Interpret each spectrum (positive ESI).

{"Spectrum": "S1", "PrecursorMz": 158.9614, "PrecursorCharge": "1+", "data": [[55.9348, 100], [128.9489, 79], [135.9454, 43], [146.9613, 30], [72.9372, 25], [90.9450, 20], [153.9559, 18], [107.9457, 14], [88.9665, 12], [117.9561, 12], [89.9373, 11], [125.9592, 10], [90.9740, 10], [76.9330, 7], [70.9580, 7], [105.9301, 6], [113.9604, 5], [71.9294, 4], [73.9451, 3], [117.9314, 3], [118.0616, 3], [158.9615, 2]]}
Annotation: Likely inorganic or metal-containing ion. RT = 7.6 min

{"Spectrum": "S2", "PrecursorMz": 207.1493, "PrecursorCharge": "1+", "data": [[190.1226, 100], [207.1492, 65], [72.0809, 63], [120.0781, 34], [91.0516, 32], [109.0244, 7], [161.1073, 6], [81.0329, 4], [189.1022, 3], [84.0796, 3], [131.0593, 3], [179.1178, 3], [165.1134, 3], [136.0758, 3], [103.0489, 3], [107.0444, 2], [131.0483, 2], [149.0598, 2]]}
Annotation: Mass differences fit NH3 to 190.1226. Tentative composition C12H19N2O+. This ion alone may not settle the call. RT = 7.6 min

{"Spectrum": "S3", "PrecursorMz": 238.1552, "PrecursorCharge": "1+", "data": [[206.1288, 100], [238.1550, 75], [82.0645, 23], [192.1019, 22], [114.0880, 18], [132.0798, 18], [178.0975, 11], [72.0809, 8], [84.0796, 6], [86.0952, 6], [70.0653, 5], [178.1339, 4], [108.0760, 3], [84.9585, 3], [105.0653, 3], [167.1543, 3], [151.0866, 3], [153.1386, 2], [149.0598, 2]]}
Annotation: Fragments with one fitting formula: 132.0798 C9H10N+, 82.0645 C5H8N+. No formula scored well. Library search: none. RT = 7.6 min

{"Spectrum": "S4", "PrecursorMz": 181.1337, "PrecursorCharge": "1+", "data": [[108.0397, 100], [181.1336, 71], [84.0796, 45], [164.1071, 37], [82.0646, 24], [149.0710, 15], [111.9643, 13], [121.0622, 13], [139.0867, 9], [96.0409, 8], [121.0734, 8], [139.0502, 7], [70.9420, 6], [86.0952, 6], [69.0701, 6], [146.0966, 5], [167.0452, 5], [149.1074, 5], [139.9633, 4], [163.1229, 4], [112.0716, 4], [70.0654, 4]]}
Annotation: Mass differences fit NH3 to 164.1071. Composition C10H17N2O+; not identified further. This scan alone may not settle the call. RT = 7.6 min

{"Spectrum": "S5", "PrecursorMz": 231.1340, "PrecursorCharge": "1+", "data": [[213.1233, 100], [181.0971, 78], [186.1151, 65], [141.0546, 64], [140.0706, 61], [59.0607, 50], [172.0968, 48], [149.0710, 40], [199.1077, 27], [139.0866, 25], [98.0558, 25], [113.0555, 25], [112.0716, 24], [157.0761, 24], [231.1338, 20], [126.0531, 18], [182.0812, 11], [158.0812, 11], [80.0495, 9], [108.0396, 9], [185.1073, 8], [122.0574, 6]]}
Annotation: Mass differences fit C3H9NO2 to 140.0706. Tentative composition C10H19N2O4+. This ion alone may not settle the call. RT = 7.6 min

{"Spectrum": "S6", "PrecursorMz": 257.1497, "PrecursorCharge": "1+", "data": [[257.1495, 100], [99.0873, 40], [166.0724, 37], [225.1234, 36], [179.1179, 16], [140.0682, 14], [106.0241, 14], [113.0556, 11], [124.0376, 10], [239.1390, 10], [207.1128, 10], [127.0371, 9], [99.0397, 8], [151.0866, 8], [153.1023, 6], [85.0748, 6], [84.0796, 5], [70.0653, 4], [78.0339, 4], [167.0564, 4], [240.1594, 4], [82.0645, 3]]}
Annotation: Fragments with one fitting formula: 82.0645 C5H8N+. No formula scored well. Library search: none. RT = 7.6 min

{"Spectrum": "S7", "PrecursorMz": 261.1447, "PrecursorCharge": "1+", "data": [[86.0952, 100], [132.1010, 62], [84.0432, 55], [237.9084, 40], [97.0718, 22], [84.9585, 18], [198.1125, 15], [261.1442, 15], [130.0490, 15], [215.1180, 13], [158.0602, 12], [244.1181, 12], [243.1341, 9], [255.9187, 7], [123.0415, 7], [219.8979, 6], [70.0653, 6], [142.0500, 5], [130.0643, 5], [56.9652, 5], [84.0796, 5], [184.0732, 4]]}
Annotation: Mass differences fit C5H7NO3 to 132.1010. Fragment formulas: 132.1010 C6H14NO2+, 130.0643 C9H8N+, 130.0490 C5H8NO3+, 86.0952 C5H12N+, 84.0432 C4H6NO+, 70.0653 C4H8N+. [M+H]+ of C11H20N2O5; a weak lead is gamma-Glutamylleucine, CC(C)CC(NC(=O)CCC(N)C(=O)O)C(=O)O or something close to it. Likely class: Carboxylic acids and derivatives. RT = 7.7 min.
Possible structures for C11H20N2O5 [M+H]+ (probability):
  gamma-Glutamylleucine, CC(C)CC(NC(=O)CCC(N)C(=O)O)C(=O)O, p=44%
  gamma-Glu-Ile, CCC(C)C(NC(=O)CCC(N)C(=O)O)C(=O)O, p=22%
  Glu-Leu, CC(C)CC(NC(=O)C(N)CCC(=O)O)C(=O)O, p=5%
  2-[[(4S)-4-amino-4-carboxybutanoyl]amino]hexanoic acid, CCCCC(NC(=O)CCC(N)C(=O)O)C(=O)O, p=3%
  other, p=26%

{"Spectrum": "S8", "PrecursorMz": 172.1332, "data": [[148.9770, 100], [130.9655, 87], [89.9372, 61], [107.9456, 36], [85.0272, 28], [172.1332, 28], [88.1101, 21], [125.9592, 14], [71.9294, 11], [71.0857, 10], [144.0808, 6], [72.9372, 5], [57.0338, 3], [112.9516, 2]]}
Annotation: Tentative composition C9H18NO2+. This spectrum alone may not be enough to confirm it. Much of the strong signal is not assigned to this ion. RT = 7.7 min

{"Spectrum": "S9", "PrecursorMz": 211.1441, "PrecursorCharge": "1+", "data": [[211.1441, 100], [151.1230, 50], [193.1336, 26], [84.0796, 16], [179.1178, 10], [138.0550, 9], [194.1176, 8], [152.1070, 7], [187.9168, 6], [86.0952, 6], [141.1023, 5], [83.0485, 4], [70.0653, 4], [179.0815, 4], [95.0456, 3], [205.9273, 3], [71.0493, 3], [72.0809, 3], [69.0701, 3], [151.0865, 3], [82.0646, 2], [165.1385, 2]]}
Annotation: Mass differences fit CH4O to 179.1178, C2H4O2 to 151.1230. Peaks explained: 138.0550 C7H8NO2+, 86.0952 C5H12N+, 84.0796 C5H10N+, 83.0485 C5H7O+. Ion C11H19N2O2+, likely [M+H]+ of C11H18N2O2; structure open. RT = 7.7 min

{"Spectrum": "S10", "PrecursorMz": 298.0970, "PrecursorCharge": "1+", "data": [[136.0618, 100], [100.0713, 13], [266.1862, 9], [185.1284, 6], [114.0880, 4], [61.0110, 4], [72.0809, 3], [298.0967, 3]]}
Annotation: Formula candidates: C19H12N3O+ 0.13. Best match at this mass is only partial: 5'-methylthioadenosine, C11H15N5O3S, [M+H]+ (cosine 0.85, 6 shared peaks). RT = 7.7 min

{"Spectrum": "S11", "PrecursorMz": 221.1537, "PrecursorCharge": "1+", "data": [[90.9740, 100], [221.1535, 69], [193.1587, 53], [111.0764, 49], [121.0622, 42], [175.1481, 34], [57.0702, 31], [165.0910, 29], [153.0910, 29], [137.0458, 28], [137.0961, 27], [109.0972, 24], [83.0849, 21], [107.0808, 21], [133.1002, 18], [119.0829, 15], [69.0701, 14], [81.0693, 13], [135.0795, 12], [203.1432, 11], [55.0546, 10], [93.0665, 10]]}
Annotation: Mass differences fit CH2O2 to 175.1481, C4H8 to 165.0910, C5H8 to 153.0910. Tentative composition C14H21O2+. This scan alone may not settle the call. RT = 7.7 min

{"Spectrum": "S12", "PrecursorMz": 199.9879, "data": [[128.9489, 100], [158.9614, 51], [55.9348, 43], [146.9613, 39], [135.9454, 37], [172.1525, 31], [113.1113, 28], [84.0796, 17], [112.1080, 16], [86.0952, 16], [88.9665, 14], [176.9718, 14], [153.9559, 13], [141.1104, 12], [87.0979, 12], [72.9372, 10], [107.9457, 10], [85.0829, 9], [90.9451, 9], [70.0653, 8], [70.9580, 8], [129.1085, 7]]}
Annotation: Likely inorganic or metal-containing ion. RT = 7.7 min

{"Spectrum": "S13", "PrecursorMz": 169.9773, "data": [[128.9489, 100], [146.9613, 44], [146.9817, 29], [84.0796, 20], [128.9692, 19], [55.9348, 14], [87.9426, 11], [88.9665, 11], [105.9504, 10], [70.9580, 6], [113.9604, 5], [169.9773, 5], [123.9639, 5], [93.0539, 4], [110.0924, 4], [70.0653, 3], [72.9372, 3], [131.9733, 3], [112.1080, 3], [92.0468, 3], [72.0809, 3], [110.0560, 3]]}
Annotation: Likely inorganic or metal-containing ion. RT = 7.7 min

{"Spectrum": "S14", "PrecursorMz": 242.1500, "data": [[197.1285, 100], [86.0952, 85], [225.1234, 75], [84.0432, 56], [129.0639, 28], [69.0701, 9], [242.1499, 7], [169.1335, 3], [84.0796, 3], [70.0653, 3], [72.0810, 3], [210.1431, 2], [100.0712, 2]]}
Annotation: Composition C11H20N3O3+; not identified further. This ion alone may not settle the call. RT = 7.7 min

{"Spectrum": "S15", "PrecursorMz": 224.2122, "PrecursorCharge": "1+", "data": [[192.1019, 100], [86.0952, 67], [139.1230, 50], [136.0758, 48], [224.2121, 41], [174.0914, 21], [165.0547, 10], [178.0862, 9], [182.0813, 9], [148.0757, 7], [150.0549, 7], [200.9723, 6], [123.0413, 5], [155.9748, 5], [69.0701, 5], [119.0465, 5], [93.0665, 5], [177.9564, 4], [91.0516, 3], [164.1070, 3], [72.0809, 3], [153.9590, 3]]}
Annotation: Composition C13H26N3+; not identified further. This ion alone may not settle the call. Much of the strong signal is not assigned to this ion. RT = 7.8 min

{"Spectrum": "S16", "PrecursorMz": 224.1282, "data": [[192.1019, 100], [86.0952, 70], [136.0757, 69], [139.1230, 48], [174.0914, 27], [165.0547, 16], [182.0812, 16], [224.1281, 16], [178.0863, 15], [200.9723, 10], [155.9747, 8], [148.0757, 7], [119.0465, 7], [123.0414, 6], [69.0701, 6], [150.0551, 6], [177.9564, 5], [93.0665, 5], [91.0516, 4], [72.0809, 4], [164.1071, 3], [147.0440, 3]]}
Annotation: Mass differences fit CH4O to 192.1019, C3H6 to 182.0812, C2H6O to 178.0863, C3H9N to 165.0547. Main product ions: 148.0757 C9H10NO+, 136.0757 C8H10NO+, 86.0952 C5H12N+. Tentative composition C12H18NO3+. RT = 7.8 min

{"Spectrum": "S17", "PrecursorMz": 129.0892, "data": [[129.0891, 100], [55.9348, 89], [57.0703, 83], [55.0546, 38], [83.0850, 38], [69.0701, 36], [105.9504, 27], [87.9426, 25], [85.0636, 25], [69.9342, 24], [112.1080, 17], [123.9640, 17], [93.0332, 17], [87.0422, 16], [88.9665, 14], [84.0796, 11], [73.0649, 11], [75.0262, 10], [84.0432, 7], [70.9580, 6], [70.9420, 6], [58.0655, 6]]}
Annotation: Mass differences fit C3H6 to 87.0422. Fragments with one fitting formula: 83.0850 C6H11+. No formula scored well. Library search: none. RT = 7.8 min

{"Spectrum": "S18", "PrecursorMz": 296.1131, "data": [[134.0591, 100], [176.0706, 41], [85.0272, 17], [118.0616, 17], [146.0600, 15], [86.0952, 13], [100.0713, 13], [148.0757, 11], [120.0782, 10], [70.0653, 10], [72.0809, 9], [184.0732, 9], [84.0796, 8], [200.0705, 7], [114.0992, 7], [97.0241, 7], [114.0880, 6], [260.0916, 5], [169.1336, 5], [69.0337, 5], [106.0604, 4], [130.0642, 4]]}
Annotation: Mass differences fit C6H10O5 to 134.0591. Tentative composition C14H18NO6+. This spectrum alone may not be enough to confirm it. RT = 7.8 min

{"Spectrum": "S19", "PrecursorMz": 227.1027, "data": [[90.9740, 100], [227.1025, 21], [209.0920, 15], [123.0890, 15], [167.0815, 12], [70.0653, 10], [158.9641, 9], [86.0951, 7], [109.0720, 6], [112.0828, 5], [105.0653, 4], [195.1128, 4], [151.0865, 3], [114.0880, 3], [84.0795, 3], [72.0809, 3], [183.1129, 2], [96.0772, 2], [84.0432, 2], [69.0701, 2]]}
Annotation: Mass differences fit C2H4O2 to 167.0815. Tentative composition C10H15N2O4+. This spectrum alone may not be enough to confirm it. Much of the strong signal is not assigned to this ion. RT = 7.8 min

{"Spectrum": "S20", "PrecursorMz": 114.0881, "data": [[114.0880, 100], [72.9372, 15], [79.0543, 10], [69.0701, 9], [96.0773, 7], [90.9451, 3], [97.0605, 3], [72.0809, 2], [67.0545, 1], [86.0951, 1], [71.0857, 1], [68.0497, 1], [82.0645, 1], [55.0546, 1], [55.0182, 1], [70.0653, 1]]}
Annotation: Mass differences fit NH3 to 97.0605, H2O to 96.0773. No formula scored well. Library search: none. RT = 7.8 min

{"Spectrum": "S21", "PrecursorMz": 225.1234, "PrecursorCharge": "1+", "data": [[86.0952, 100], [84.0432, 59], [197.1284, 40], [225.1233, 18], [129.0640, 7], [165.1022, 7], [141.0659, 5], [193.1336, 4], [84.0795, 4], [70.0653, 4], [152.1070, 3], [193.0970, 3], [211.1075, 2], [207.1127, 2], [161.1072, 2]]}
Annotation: Ion C11H17N2O3+, likely [M+H]+ of C11H16N2O3; structure open. Likely class: Carboxylic acids and derivatives. This scan alone may not settle the call. RT = 7.8 min

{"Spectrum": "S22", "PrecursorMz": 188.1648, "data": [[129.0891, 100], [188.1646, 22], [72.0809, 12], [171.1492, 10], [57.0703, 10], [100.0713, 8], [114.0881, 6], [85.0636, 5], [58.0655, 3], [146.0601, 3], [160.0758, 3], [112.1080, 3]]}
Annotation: Main product ions: 129.0891 C7H13O2+, 85.0636 C5H9O+, 72.0809 C4H10N+, 57.0703 C4H9+. Ion C10H22NO2+, likely [M]+ of C10H22NO2; structure open. RT = 7.9 min.
Possible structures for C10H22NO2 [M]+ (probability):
  trimethyl-[2-(3-methylbutanoyloxy)ethyl]azanium, CC(C)CC(=O)OCC[N+](C)(C)C, p=13%
  other, p=87%

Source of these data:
Sample origin: Caenorhabditis elegans
Instrument: Q Exactive HF
Study design: Comparative metabolomics of C. elegans mutants lacking lysosome-related organelles (glo-1) or carboxylesterases (cest genes) against wild type, to find which modular ascarosides and glucosides depend on them. Worm body (endo) and spent medium (exo) extracts were analysed.
Preparation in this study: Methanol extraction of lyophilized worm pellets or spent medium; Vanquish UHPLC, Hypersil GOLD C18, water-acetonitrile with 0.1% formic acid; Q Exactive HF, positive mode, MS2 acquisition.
Genotype: cest-33 mutant
Method: positive ion mode
Material: worm body (endo-metabolome)
Project: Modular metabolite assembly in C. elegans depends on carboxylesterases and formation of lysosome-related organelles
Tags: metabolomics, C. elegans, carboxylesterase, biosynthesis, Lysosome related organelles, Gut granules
